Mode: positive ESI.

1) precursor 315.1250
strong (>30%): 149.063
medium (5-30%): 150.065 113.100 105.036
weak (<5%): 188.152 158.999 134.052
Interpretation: Likely Diethylene glycol dibenzoate, O=C(OCCOCCOC(=O)c1ccccc1)c1ccccc1 (C18H18O5, [M+H]+). This scan alone may not settle the call. Estimated probability 0.83. RT = 8.2 min.
Fragment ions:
- 105.036 C7H5O+ benzoyl
- 149.063 C9H9O2+ (piece *CCOC(=O)c1ccccc1)
Structure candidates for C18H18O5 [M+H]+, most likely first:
- Diethylene glycol dibenzoate, O=C(OCCOCCOC(=O)c1ccccc1)c1ccccc1 0.83
- other 0.17

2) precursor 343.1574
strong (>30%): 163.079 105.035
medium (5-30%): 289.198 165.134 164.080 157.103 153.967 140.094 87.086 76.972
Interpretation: Best ion formula, uncertain: C20H23O5+. Much of the strong signal is not assigned to this ion. RT = 8.2 min

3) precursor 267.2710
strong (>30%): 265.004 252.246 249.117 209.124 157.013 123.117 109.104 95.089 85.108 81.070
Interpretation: Ion formula C18H35O+; adduct and structure open. This scan alone may not settle the call. Much of the strong signal is not assigned to this ion. RT = 8.3 min

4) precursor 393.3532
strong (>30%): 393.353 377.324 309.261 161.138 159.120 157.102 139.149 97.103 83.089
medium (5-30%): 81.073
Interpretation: Low-mass fragments fit 139.149 C10H19+, 97.103 C7H13+. RT = 8.4 min

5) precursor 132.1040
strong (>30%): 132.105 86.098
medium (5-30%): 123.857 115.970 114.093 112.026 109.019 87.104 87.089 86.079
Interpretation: Ranked ion formulas (unconfirmed): C6H14NO2+, score 0.54. Top candidate: [M+H]+ of C6H13NO2. If C6H14NO2+: assigned ions: 114.093 C6H12NO+, 86.098 C5H12N+. Losses from the precursor: H2O to 114.093, CH2O2 to 86.098. RT = 8.5 min

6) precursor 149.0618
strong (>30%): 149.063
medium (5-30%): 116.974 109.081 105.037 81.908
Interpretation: Ion formula C9H9O2+; adduct and structure open. This scan alone may not settle the call. RT = 8.5 min

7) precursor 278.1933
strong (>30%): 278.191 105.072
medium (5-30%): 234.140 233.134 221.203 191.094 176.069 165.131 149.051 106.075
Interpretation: Best ion formula, uncertain: C20H24N+. RT = 8.6 min

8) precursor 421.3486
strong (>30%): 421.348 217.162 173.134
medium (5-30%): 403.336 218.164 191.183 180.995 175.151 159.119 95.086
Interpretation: Best ion formula, uncertain: C30H45O+. Estimated probability 0.61. RT = 8.7 min.
Fragment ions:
- 95.086 C7H11+
- 159.119 C12H15+
- 173.134 C13H17+
- 175.151 C13H19+
- 217.162 C15H21O+
- 403.336 C30H43+
- 421.348 precursor

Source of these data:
Organism: Homo sapiens
Mass spectrometer: maXis
Preparation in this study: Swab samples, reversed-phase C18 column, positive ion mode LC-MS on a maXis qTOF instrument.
Material: swab, mouth
Method: C18 column, positive mode, maXis
Project: Surferbiome Morocco
